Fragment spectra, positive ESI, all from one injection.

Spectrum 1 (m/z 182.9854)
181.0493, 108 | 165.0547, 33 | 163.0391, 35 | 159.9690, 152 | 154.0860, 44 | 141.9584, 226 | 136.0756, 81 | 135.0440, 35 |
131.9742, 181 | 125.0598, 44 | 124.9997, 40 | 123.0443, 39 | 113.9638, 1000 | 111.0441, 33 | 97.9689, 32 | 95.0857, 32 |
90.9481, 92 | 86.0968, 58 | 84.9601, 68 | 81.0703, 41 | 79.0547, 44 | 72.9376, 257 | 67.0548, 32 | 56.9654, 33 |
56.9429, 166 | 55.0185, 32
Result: Reads as iron adduct ion (FeC5H7N2O2+). RT = 115 s

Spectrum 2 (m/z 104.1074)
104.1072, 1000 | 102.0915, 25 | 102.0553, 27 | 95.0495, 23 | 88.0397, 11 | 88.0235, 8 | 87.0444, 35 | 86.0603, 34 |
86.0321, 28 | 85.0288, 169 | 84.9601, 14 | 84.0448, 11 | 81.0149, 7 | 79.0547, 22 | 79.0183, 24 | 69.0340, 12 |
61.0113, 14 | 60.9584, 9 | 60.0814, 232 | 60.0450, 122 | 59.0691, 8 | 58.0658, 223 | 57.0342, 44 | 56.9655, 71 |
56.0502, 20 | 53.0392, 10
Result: Ion formula probably C5H14NO+. RT = 117 s.
Peaks:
- 53.0392 C4H5+ loss of CH9NO
- 56.0502 C3H6N+ loss of C2H8O
- 57.0342 C3H5O+ loss of C2H9N
- 58.0658 C3H8N+ loss of C2H6O
- 60.0450 C2H6NO+ loss of C3H8
- 60.0814 C3H10N+ loss of C2H4O
- 104.1072 C5H14NO+ (precursor)

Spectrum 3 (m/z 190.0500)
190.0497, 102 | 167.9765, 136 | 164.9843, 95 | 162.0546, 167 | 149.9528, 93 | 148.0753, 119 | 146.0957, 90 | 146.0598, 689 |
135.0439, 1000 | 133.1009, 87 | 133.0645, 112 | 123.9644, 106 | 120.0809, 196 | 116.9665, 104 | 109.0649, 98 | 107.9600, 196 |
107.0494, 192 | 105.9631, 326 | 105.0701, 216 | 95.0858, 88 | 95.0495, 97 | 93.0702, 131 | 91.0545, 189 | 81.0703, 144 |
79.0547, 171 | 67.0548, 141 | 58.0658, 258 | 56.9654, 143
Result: Ion formula C10H8NO3+; adduct and structure open. This scan alone may not settle the call. RT = 116 s

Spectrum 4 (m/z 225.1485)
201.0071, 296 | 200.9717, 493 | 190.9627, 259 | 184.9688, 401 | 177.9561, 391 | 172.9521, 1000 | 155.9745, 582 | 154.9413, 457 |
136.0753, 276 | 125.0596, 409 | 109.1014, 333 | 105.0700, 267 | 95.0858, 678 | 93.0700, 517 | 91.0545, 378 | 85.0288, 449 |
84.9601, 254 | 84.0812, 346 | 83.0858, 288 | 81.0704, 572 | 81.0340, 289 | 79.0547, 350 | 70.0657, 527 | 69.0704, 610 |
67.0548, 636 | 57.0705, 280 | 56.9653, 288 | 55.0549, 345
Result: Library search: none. No confident formula. Fragments with one fitting formula: 109.1014 C8H13+, 105.0700 C8H9+, 95.0858 C7H11+, 93.0700 C7H9+, 91.0545 C7H7+, 85.0288 C4H5O2+, 83.0858 C6H11+, 81.0704 C6H9+, 81.0340 C5H5O+, 79.0547 C6H7+, 69.0704 C5H9+, 67.0548 C5H7+, 57.0705 C4H9+, 55.0549 C4H7+. RT = 116 s

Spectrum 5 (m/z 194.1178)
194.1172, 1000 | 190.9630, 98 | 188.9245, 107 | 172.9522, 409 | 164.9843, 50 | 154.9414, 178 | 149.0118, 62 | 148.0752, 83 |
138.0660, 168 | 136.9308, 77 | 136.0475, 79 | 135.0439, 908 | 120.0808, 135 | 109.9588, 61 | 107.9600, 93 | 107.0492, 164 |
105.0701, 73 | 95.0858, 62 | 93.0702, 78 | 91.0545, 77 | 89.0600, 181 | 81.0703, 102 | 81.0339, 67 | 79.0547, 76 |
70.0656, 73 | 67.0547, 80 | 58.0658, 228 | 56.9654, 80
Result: C11H16NO2+; most likely C11H15NO2 as [M+H]+. No structure assigned. RT = 116 s.
Peaks:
- 58.0658 C3H8N+
- 67.0547 C5H7+
- 70.0656 C4H8N+
- 79.0547 C6H7+
- 81.0339 C5H5O+
- 81.0703 C6H9+
- 91.0545 C7H7+
- 93.0702 C7H9+
- 95.0858 C7H11+ loss of C4H5NO2
- 105.0701 C8H9+ loss of C3H7NO2
- 107.0492 C7H7O+ loss of C4H9NO
- 120.0808 C8H10N+ loss of C3H6O2
- 135.0439 C8H7O2+ loss of C3H9N
- 148.0752 C9H10NO+ loss of C2H6O
- 194.1172 C11H16NO2+ (precursor)

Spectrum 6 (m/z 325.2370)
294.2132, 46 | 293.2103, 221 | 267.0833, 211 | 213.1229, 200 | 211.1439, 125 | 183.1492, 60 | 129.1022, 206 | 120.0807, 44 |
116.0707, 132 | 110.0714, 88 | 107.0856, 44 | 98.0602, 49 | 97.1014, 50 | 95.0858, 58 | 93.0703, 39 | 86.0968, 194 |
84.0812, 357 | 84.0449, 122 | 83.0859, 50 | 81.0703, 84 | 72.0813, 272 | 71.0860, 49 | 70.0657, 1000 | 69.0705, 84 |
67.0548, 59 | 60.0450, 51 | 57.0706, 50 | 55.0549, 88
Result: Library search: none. No confident formula. Fragments with one fitting formula: 116.0707 C5H10NO2+, 110.0714 C5H8N3+, 95.0858 C7H11+, 86.0968 C5H12N+, 84.0812 C5H10N+, 84.0449 C4H6NO+, 81.0703 C6H9+, 72.0813 C4H10N+, 70.0657 C4H8N+, 69.0705 C5H9+, 67.0548 C5H7+, 60.0450 C2H6NO+, 55.0549 C4H7+. RT = 117 s

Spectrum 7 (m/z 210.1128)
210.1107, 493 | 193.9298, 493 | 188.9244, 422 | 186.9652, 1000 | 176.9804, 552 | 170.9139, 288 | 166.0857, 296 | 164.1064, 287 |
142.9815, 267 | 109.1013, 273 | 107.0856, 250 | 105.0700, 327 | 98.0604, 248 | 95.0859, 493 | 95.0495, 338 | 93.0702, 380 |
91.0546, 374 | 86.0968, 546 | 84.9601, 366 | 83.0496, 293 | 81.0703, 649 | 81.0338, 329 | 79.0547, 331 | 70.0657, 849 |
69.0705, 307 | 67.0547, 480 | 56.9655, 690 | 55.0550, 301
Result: Ion formula probably C11H16NO3+. This scan alone may not settle the call. RT = 115 s.
Peaks:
- 55.0550 C4H7+
- 67.0547 C5H7+
- 69.0705 C5H9+
- 70.0657 C4H8N+
- 79.0547 C6H7+
- 81.0338 C5H5O+
- 81.0703 C6H9+
- 83.0496 C5H7O+
- 86.0968 C5H12N+
- 91.0546 C7H7+
- 93.0702 C7H9+
- 95.0495 C6H7O+
- 95.0859 C7H11+
- 98.0604 C5H8NO+
- 105.0700 C8H9+
- 107.0856 C8H11+
- 109.1013 C8H13+
- 164.1064 C10H14NO+ loss of CH2O2
- 166.0857 C9H12NO2+ loss of C2H4O
- 210.1107 C11H16NO3+ (precursor)

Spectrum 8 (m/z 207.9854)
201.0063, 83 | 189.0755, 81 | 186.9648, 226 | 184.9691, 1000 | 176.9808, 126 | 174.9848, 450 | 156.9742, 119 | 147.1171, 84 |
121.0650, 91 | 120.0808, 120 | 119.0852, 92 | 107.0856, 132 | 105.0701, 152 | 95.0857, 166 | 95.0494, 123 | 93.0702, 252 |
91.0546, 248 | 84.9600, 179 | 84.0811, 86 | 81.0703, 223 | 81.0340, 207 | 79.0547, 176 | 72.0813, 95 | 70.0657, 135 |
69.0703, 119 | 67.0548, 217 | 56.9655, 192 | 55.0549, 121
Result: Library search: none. No confident formula. RT = 115 s

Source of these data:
Species: Mus musculus
MS platform: Q Exactive Plus
Treatment: infected, vehicle (water)
Method: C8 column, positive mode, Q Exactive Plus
Material: liver
Time: 17 days after infection
Strain: C3H/HeJ
Health: acute Chagas disease
Study: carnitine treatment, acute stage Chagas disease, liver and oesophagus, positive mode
